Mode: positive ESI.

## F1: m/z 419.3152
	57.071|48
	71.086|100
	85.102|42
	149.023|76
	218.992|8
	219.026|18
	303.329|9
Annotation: C26H43O4+; most likely C26H42O4 as [M+H]+. No structure assigned. Class: Benzene and substituted derivatives. It comes off at 35 s.
Annotated peaks: 57.071 C4H9+; 71.086 C5H11+; 85.102 C6H13+; 149.023 C8H5O3+
Chance of each structure for C26H42O4 [M+H]+: Diisononyl phthalate, CC(C)CCCCCCOC(=O)c1ccccc1C(=O)OCCCCCCC(C)C: 30%; Bis(3,5,5-trimethylhexyl) phthalate, CC(CCOC(=O)c1ccccc1C(=O)OCCC(C)CC(C)(C)C)CC(C)(C)C: 5%; bis(2,4-dimethylheptyl) benzene-1,2-dicarboxylate, CCCC(C)CC(C)COC(=O)c1ccccc1C(=O)OCC(C)CC(C)CCC: 3%; something else: 62%

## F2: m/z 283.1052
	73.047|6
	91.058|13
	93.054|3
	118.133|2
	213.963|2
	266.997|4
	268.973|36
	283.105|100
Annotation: Ion formula C14H16N2NaO3+; adduct and structure open. Another ion of the same compound would help confirm this. It comes off at 41 s.

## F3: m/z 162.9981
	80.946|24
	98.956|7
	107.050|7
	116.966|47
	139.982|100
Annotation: Reads as inorganic or metal-containing ion. It comes off at 64 s.

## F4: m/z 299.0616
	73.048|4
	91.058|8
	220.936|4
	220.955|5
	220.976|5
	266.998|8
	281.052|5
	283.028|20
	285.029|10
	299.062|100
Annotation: Reads as metal adduct ion. It comes off at 67 s.

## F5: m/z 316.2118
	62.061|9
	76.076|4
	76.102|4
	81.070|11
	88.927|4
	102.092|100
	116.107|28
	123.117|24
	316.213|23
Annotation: [M+H]+ of C16H29NO5; a weak lead is COC(=O)CCC(=O)OCCN1C(C)(C)CC(O)CC1(C)C or something close to it. It comes off at 42 s.
Annotated peaks: 62.061 C2H8NO+; 76.076 C3H10NO+; 81.070 C6H9+; 102.092 C5H12NO+; 116.107 C6H14NO+; 123.117 C9H15+; 316.213 C16H30NO5+ precursor
Chance of each structure for C16H29NO5 [M+H]+: COC(=O)CCC(=O)OCCN1C(C)(C)CC(O)CC1(C)C: 32%; C=C(CC(=O)OC)OOCCN1C(C)(C)CC(O)CC1(C)C: 6%; COC(=O)CCC(=O)OCCN1C(C)(C)CCC(O)C1(C)C: 5%; COC(=O)CCC(=O)OC1CC(C)(C)N(CCO)C(C)(C)C1 (in silico): 3%; something else: 54%

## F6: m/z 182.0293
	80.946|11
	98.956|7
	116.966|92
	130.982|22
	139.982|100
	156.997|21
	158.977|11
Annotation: Reads as inorganic or metal-containing ion. It comes off at 46 s.

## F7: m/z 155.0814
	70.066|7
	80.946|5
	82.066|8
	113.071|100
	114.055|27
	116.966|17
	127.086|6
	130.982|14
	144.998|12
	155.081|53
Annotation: C7H11N2O2+; most likely C7H10N2O2 as [M+H]+. No structure assigned. It comes off at 33 s.
Annotated peaks: 70.066 C4H8N+; 82.066 C5H8N+; 113.071 C5H9N2O+; 114.055 C5H8NO2+; 127.086 C6H11N2O+; 155.081 C7H11N2O2+ precursor

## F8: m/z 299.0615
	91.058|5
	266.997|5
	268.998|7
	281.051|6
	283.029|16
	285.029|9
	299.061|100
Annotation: Reads as metal adduct ion. It comes off at 49 s.

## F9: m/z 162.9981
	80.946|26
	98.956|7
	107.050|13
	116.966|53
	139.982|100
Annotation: Reads as inorganic or metal-containing ion. It comes off at 45 s.

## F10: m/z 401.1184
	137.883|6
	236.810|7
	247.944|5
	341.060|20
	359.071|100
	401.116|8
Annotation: Mass differences fit C3H6 to 359.071. Tentative formulas, best first: C22H23Cl2N2O+ (66% of fragment height). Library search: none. It comes off at 45 s.

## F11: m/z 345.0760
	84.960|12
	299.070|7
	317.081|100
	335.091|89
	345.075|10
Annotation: Tentative composition C21H13O5+. Some main peaks are unassigned, so the spectrum may be mixed. It comes off at 47 s.

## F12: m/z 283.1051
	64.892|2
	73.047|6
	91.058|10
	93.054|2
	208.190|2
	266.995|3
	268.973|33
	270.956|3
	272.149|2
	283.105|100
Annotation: Ion formula C14H16N2NaO3+; adduct and structure open. Another ion of the same compound would help confirm this. It comes off at 51 s.

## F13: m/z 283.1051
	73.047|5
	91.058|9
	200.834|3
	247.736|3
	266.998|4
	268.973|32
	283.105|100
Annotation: Ion formula C14H16N2NaO3+; adduct and structure open. Another ion of the same compound would help confirm this. It comes off at 62 s.

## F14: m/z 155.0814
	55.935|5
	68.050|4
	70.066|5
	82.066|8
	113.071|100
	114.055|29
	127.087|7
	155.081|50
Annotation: C7H11N2O2+; most likely C7H10N2O2 as [M+H]+. No structure assigned. It comes off at 55 s.
Annotated peaks: 68.050 C4H6N+; 70.066 C4H8N+; 82.066 C5H8N+; 113.071 C5H9N2O+; 114.055 C5H8NO2+; 127.087 C6H11N2O+; 155.081 C7H11N2O2+ precursor

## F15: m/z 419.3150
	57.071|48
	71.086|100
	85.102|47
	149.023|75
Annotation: C26H43O4+; most likely C26H42O4 as [M+H]+. No structure assigned. Class: Benzene and substituted derivatives. It comes off at 62 s.
Annotated peaks: 57.071 C4H9+; 71.086 C5H11+; 85.102 C6H13+; 149.023 C8H5O3+
Chance of each structure for C26H42O4 [M+H]+: Diisononyl phthalate, CC(C)CCCCCCOC(=O)c1ccccc1C(=O)OCCCCCCC(C)C: 30%; Bis(3,5,5-trimethylhexyl) phthalate, CC(CCOC(=O)c1ccccc1C(=O)OCCC(C)CC(C)(C)C)CC(C)(C)C: 5%; bis(2,4-dimethylheptyl) benzene-1,2-dicarboxylate, CCCC(C)CC(C)COC(=O)c1ccccc1C(=O)OCC(C)CC(C)CCC: 3%; something else: 62%

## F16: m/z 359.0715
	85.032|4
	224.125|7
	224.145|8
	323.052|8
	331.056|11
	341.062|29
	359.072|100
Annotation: Mass differences fit H2O to 341.062, 2 H2O to 323.052. No confident formula. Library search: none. It comes off at 65 s.

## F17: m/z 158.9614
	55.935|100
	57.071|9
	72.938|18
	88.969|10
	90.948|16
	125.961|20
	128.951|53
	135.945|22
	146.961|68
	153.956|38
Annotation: Reads as inorganic or metal-containing ion. It comes off at 70 s.

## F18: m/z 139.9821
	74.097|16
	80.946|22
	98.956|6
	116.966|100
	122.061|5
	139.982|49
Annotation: Reads as inorganic or metal-containing ion. It comes off at 49 s.

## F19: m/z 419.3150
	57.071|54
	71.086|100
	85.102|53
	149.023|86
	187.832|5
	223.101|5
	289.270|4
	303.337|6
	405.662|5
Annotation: C26H43O4+; most likely C26H42O4 as [M+H]+. No structure assigned. It comes off at 40 s.
Annotated peaks: 57.071 C4H9+; 71.086 C5H11+; 85.102 C6H13+; 149.023 C8H5O3+
Chance of each structure for C26H42O4 [M+H]+: Diisononyl phthalate, CC(C)CCCCCCOC(=O)c1ccccc1C(=O)OCCCCCCC(C)C: 30%; Bis(3,5,5-trimethylhexyl) phthalate, CC(CCOC(=O)c1ccccc1C(=O)OCCC(C)CC(C)(C)C)CC(C)(C)C: 5%; bis(2,4-dimethylheptyl) benzene-1,2-dicarboxylate, CCCC(C)CC(C)COC(=O)c1ccccc1C(=O)OCC(C)CC(C)CCC: 3%; something else: 62%

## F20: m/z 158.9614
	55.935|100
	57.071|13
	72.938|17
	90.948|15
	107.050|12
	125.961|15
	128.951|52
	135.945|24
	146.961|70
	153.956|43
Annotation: Reads as inorganic or metal-containing ion. It comes off at 44 s.

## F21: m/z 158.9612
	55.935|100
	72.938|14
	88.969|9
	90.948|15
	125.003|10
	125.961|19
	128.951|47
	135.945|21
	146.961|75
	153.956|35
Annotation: Reads as inorganic or metal-containing ion. It comes off at 65 s.

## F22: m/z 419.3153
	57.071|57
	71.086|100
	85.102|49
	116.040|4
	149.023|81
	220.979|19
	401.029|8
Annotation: C26H43O4+; most likely C26H42O4 as [M+H]+. No structure assigned. It comes off at 46 s.
Annotated peaks: 57.071 C4H9+; 71.086 C5H11+; 85.102 C6H13+; 149.023 C8H5O3+
Chance of each structure for C26H42O4 [M+H]+: Diisononyl phthalate, CC(C)CCCCCCOC(=O)c1ccccc1C(=O)OCCCCCCC(C)C: 30%; Bis(3,5,5-trimethylhexyl) phthalate, CC(CCOC(=O)c1ccccc1C(=O)OCCC(C)CC(C)(C)C)CC(C)(C)C: 5%; bis(2,4-dimethylheptyl) benzene-1,2-dicarboxylate, CCCC(C)CC(C)COC(=O)c1ccccc1C(=O)OCC(C)CC(C)CCC: 3%; something else: 62%

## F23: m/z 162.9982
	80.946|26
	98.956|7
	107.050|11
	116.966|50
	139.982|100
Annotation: Reads as inorganic or metal-containing ion. It comes off at 52 s.

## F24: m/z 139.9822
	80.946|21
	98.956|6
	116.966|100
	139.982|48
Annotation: Reads as inorganic or metal-containing ion. It comes off at 69 s.

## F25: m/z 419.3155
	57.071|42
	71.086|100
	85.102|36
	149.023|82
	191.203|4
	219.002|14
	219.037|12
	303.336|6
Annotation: C26H43O4+; most likely C26H42O4 as [M+H]+. No structure assigned. Class: Benzene and substituted derivatives. It comes off at 67 s.
Annotated peaks: 57.071 C4H9+; 71.086 C5H11+; 85.102 C6H13+; 149.023 C8H5O3+
Chance of each structure for C26H42O4 [M+H]+: Diisononyl phthalate, CC(C)CCCCCCOC(=O)c1ccccc1C(=O)OCCCCCCC(C)C: 30%; Bis(3,5,5-trimethylhexyl) phthalate, CC(CCOC(=O)c1ccccc1C(=O)OCCC(C)CC(C)(C)C)CC(C)(C)C: 5%; bis(2,4-dimethylheptyl) benzene-1,2-dicarboxylate, CCCC(C)CC(C)COC(=O)c1ccccc1C(=O)OCC(C)CC(C)CCC: 3%; something else: 62%

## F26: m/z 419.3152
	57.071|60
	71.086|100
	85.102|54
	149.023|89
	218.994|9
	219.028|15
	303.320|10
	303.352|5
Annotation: C26H43O4+; most likely C26H42O4 as [M+H]+. No structure assigned. It comes off at 51 s.
Annotated peaks: 57.071 C4H9+; 71.086 C5H11+; 85.102 C6H13+; 149.023 C8H5O3+
Chance of each structure for C26H42O4 [M+H]+: Diisononyl phthalate, CC(C)CCCCCCOC(=O)c1ccccc1C(=O)OCCCCCCC(C)C: 30%; Bis(3,5,5-trimethylhexyl) phthalate, CC(CCOC(=O)c1ccccc1C(=O)OCCC(C)CC(C)(C)C)CC(C)(C)C: 5%; bis(2,4-dimethylheptyl) benzene-1,2-dicarboxylate, CCCC(C)CC(C)COC(=O)c1ccccc1C(=O)OCC(C)CC(C)CCC: 3%; something else: 62%

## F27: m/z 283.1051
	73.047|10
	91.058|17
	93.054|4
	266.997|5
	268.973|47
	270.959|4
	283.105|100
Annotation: Ion formula C14H16N2NaO3+; adduct and structure open. Another ion of the same compound would help confirm this. It comes off at 46 s.

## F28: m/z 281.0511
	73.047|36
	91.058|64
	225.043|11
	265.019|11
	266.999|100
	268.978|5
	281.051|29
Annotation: Reads as siloxane background ion. It comes off at 67 s.

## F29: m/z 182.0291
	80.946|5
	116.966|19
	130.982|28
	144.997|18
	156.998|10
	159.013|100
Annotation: Reads as inorganic or metal-containing ion. A better scan would help confirm this. It comes off at 30 s.

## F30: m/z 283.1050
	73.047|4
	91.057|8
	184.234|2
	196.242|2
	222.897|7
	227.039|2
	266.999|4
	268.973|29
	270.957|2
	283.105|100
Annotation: Ion formula C14H16N2NaO3+; adduct and structure open. Another ion of the same compound would help confirm this. It comes off at 31 s.

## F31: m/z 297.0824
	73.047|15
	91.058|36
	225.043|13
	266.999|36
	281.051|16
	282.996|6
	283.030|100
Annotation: Probably not a sample metabolite as such: iron adduct ion, FeC10H25O4S+. It comes off at 51 s.

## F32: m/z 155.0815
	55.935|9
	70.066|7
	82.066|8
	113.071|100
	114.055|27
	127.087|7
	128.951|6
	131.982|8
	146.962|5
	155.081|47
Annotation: C7H11N2O2+; most likely C7H10N2O2 as [M+H]+. No structure assigned. It comes off at 49 s.
Annotated peaks: 70.066 C4H8N+; 82.066 C5H8N+; 113.071 C5H9N2O+; 114.055 C5H8NO2+; 127.087 C6H11N2O+; 155.081 C7H11N2O2+ precursor

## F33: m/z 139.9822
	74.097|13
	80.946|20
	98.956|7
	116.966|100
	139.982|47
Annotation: Reads as inorganic or metal-containing ion. It comes off at 64 s.

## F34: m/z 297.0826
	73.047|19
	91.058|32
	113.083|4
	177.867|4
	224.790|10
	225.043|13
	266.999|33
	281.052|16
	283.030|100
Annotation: Probably not a sample metabolite as such: iron adduct ion, FeC10H25O4S+. It comes off at 44 s.

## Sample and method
Listed for the study as a whole: Botrytis cinerea, Bacillus subtilis
Instrument: Q Exactive HF
This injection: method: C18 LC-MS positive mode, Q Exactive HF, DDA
Data set: Botrytis-Bacillus - Interaction
Tags: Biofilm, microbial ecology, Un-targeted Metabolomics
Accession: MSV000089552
